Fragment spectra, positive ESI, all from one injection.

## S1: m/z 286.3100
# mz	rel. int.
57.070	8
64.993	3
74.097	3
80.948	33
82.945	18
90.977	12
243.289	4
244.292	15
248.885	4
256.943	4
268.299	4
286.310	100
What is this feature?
Ion formula probably C18H40NO+. The call may need more than this one scan. It comes off at 5.2 min.

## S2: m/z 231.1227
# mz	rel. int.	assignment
65.926	2
67.044	2
82.065	4	C5H8N+
83.061	20	C4H7N2+
87.019	2
90.977	4
104.008	3
104.045	3
107.060	14	C6H7N2+
124.087	5	C6H10N3+
130.025	16
146.069	5
148.087	38	C8H10N3+ loss of C4H5NO
149.072	25	C8H9N2O+ loss of C4H6N2
149.082	5	C7H9N4+ loss of C5H6O
150.066	51	C7H8N3O+ loss of C5H7N
162.998	3
165.962	3
172.087	3	C10H10N3+ loss of C2H5NO
173.030	15
174.127	3
180.001	2
189.113	20	C10H13N4+ loss of C2H2O
190.059	3
190.097	26	C10H12N3O+ loss of C2H3N
231.123	100	C12H15N4O+ precursor
Identity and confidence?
Ion formula probably C12H15N4O+. A better scan would help confirm this. (p = 0.75). It comes off at 5.3 min.

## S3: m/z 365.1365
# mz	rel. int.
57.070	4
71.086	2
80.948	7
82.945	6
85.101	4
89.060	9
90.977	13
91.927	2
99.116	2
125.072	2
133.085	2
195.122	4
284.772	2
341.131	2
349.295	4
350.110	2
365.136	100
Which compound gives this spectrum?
Composition C20H22NaO5+; not identified further. Another ion of the same compound would help confirm this. It comes off at 5.3 min.

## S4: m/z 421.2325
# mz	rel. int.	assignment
80.948	13
90.977	13
141.089	1
146.982	39	C2H5NaO4P+
158.964	2
203.044	8	C6H13NaO4P+
216.923	4
221.055	11	C6H15NaO5P+
226.952	4
321.144	29	C12H27NaO6P+
322.148	3
421.233	100	C18H39NaO7P+ precursor
Best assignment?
[M+Na]+ of C18H39O7P, probably Tri(butoxyethyl)phosphate, CCCCOCCOP(=O)(OCCOCCCC)OCCOCCCC. Likely class: Organic phosphoric acids and derivatives. (p = 0.87). It comes off at 5.3 min.
Candidates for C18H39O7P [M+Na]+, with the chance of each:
- Tri(butoxyethyl)phosphate, CCCCOCCOP(=O)(OCCOCCCC)OCCOCCCC (87%)
- not listed (13%)

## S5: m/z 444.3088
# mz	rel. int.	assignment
55.055	15	C4H7+
57.070	37	C4H9+
59.050	4	C3H7O+
80.948	11
83.086	19	C6H11+
89.059	3
90.977	38
98.984	5	H4O4P+
101.096	32	C6H13O+
125.001	3
143.011	5	C2H8O5P+
158.964	6
162.998	6
199.073	100	C6H16O5P+
200.077	6
210.126	3
226.949	3
299.161	69	C12H28O6P+
300.164	10
399.251	36	C18H40O7P+ loss of C2H7N
400.256	6
Annotation?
C20H47NO7P+; most likely C20H43O7P as [M+NH4]+. No structure assigned. (p = 0.86). It comes off at 5.3 min.

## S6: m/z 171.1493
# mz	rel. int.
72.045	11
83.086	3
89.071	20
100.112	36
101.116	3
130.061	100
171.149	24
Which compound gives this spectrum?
C9H19N2O+; most likely C9H18N2O as [M+H]+. No structure assigned. Some main peaks are unassigned, so the spectrum may be mixed. It comes off at 5.3 min.

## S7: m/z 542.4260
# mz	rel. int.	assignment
57.070	24	C4H9+
64.978	4
71.086	17	C5H11+
73.065	5	C4H9O+
85.101	18	C6H13+
87.044	5	C4H7O2+
89.060	100	C4H9O2+
133.086	47	C6H13O3+
177.112	14	C8H17O4+
371.229	7	C16H35O9+
Identity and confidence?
[M+NH4]+ of C27H56O9; a weak lead is CCCCCCCCCCCOCCOCCOCCOCCOCCOCCOCCOCCO or something close to it. (p = 0.60). It comes off at 5.3 min.
Candidates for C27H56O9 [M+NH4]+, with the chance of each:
- CCCCCCCCCCCOCCOCCOCCOCCOCCOCCOCCOCCO (60%)
- not listed (40%)

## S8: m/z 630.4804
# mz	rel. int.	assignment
57.070	19	C4H9+
64.978	5
71.086	23	C5H11+
85.101	19	C6H13+
89.060	100	C4H9O2+
91.926	4
133.086	56	C6H13O3+
177.113	15	C8H17O4+
179.205	4
188.099	4
199.130	4
217.105	3
409.971	4
576.964	5
What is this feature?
[M+NH4]+ of C31H64O11; a weak lead is CCCCCCCCCCCOCCOCCOCCOCCOCCOCCOCCOCCOCCOCCO or something close to it. Likely class: Organooxygen compounds. (p = 0.59). It comes off at 5.3 min.
Candidates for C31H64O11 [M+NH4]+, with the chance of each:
- CCCCCCCCCCCOCCOCCOCCOCCOCCOCCOCCOCCOCCOCCO (59%)
- not listed (41%)

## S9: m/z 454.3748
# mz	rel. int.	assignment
57.070	21	C4H9+
59.050	8	C3H7O+
71.086	16	C5H11+
85.101	16	C6H13+
89.060	100	C4H9O2+
90.063	3
90.977	4
117.091	4
133.086	54	C6H13O3+
134.089	3
177.112	13	C8H17O4+
283.175	21	C12H27O7+
437.348	9	C23H49O7+ loss of NH3
438.351	3
Best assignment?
[M+NH4]+ of C23H48O7; a weak lead is CCCCCCCCCCCOCCOCCOCCOCCOCCOCCO or something close to it. Likely class: Organooxygen compounds. (p = 0.67). It comes off at 5.3 min.
Candidates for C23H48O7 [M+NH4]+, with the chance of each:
- CCCCCCCCCCCOCCOCCOCCOCCOCCOCCO (67%)
- not listed (33%)

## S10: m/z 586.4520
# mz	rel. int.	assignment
57.070	22	C4H9+
71.086	14	C5H11+
73.065	5	C4H9O+
85.101	24	C6H13+
87.044	4
89.060	100	C4H9O2+
90.977	4
97.101	3
133.086	59	C6H13O3+
177.112	13	C8H17O4+
Best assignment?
[M+NH4]+ of C29H60O10; a weak lead is CCCCCCCCCCCOCCOCCOCCOCCOCCOCCOCCOCCOCCO or something close to it. Likely class: Organooxygen compounds. (p = 0.53). It comes off at 5.3 min.
Candidates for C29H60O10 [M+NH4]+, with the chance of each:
- CCCCCCCCCCCOCCOCCOCCOCCOCCOCCOCCOCCOCCO (53%)
- not listed (47%)

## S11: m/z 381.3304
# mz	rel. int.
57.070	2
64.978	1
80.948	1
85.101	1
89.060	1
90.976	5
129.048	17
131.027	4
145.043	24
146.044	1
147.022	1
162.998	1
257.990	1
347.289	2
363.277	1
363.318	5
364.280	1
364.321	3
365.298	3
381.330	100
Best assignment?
Neutral losses: H2O to 363.318. By mass alone: 57.070 C4H9+. No formula scored well. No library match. It comes off at 5.3 min.

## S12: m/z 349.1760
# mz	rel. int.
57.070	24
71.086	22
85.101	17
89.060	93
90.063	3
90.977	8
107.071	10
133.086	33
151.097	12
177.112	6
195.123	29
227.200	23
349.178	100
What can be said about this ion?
By mass alone: 107.071 C4H11O3+, 89.060 C4H9O2+, 85.101 C6H13+, 71.086 C5H11+, 57.070 C4H9+. Commonly read as 89.060 (polyethylene glycol unit), though other structures fit. Tentative formulas, best first: C18H25N2O5+ 0.32; C16H30O6P+ 0.25. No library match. It comes off at 5.3 min.

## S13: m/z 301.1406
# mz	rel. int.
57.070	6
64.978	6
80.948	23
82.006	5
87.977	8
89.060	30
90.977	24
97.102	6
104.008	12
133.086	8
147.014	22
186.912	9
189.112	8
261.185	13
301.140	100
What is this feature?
Ion formula probably C16H22NaO4+. A better scan would help confirm this. It comes off at 5.4 min.

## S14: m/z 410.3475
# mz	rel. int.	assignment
57.070	21	C4H9+
71.086	18	C5H11+
73.065	3
80.948	3
85.101	17	C6H13+
89.060	100
90.063	4
133.086	57
134.089	5
151.097	4
177.112	11
239.149	35	C10H23O6+
240.152	4
393.321	16	C21H45O6+ loss of NH3
394.325	6
Annotation?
[M+NH4]+ of C21H44O6; a weak lead is 2-[2-[2-[2-(2-undecoxyethoxy)ethoxy]ethoxy]ethoxy]ethanol, CCCCCCCCCCCOCCOCCOCCOCCOCCO or something close to it. Likely class: Organooxygen compounds. (p = 0.65). It comes off at 5.4 min.
Candidates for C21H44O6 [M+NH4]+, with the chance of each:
- 2-[2-[2-[2-(2-undecoxyethoxy)ethoxy]ethoxy]ethoxy]ethanol, CCCCCCCCCCCOCCOCCOCCOCCOCCO (65%)
- CC(C)CCCCCCCCOCCOCCOCCOCCOCCO (5%)
- not listed (30%)

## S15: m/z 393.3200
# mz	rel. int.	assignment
57.070	29	C4H9+
71.086	37	C5H11+
80.948	9
85.101	7	C6H13+
87.977	5
89.060	81
90.976	9
133.086	28
149.023	40
150.027	24
158.964	7
177.112	5
195.123	8	C8H19O5+
227.180	6
227.201	100
239.148	6	C10H23O6+
349.293	6	C19H41O5+ loss of C2H4O
Identity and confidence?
C21H45O6+; most likely C21H44O6 as [M+H]+. No structure assigned. Likely class: Organooxygen compounds. (p = 0.87). It comes off at 5.4 min.
Candidates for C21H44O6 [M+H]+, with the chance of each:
- 2-[2-[2-[2-(2-undecoxyethoxy)ethoxy]ethoxy]ethoxy]ethanol, CCCCCCCCCCCOCCOCCOCCOCCOCCO (44%)
- CCCCCCCC(C)CCOCCOCCOCCOCCOCCO (6%)
- CCCCCCC(C)CCCOCCOCCOCCOCCOCCO (6%)
- CCCCCC(C)CCCCOCCOCCOCCOCCOCCO (3%)
- CCCCC(C)CCCCCOCCOCCOCCOCCOCCO (3%)
- not listed (38%)

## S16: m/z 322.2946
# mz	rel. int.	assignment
57.070	25	C4H9+
71.086	23	C5H11+
85.101	17	C6H13+
89.060	100
90.063	5
107.070	7	C4H11O3+
133.086	23
151.097	92	C6H15O4+
152.100	6
305.269	13	C17H37O4+ loss of NH3
Annotation?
[M+NH4]+ of C17H36O4; probably 2-[2-(2-undecoxyethoxy)ethoxy]ethanol, CCCCCCCCCCCOCCOCCOCCO or a near isomer. Likely class: Organooxygen compounds. (p = 0.72). It comes off at 5.4 min.
Candidates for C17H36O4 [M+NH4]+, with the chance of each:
- 2-[2-(2-undecoxyethoxy)ethoxy]ethanol, CCCCCCCCCCCOCCOCCOCCO (72%)
- not listed (28%)

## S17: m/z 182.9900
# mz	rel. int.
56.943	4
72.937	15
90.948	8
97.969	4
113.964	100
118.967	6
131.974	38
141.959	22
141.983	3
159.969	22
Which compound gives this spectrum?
Reads as inorganic or metal-containing ion. (p = 0.80). It comes off at 5.4 min.

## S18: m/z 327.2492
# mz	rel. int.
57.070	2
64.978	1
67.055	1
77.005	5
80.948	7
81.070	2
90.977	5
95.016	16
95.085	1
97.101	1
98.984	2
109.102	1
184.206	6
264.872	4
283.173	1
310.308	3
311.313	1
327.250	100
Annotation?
Composition C17H36NaO4+; not identified further. Another ion of the same compound would help confirm this. It comes off at 5.4 min.

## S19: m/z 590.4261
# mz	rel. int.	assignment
57.070	12	C4H9+
64.978	3
71.086	38	C5H11+
85.101	20	C6H13+
87.044	10	C4H7O2+
89.060	100
90.977	4
121.065	21	C8H9O+
133.086	57
134.089	4
147.080	4	C10H11O+
165.091	17	C10H13O2+
177.112	17
209.117	3
247.205	14	C17H27O+
291.231	20	C19H31O2+
292.234	8
335.258	3
447.259	5	C22H39O9+
573.399	4	C31H57O9+ loss of NH3
What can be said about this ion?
[M+NH4]+ of C31H56O9; a weak lead is CCCCCCCCCc1ccc(OCCOCCOCCOCCOCCOCCOCCOCCO)cc1 or something close to it. Likely class: Phenol ethers. (p = 0.53). It comes off at 5.4 min.
Candidates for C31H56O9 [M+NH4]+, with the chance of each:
- CCCCCCCCCc1ccc(OCCOCCOCCOCCOCCOCCOCCOCCO)cc1 (42%)
- CCCCCCC(C)(C)c1ccc(OCCOCCOCCOCCOCCOCCOCCOCCO)cc1 (7%)
- CCC(C)CCC(CC)c1ccc(OCCOCCOCCOCCOCCOCCOCCOCCO)cc1 (3%)
- not listed (48%)

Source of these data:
Mass spectrometer: Q Exactive
Run type: blank
Title: ONR MouseStudy
MassIVE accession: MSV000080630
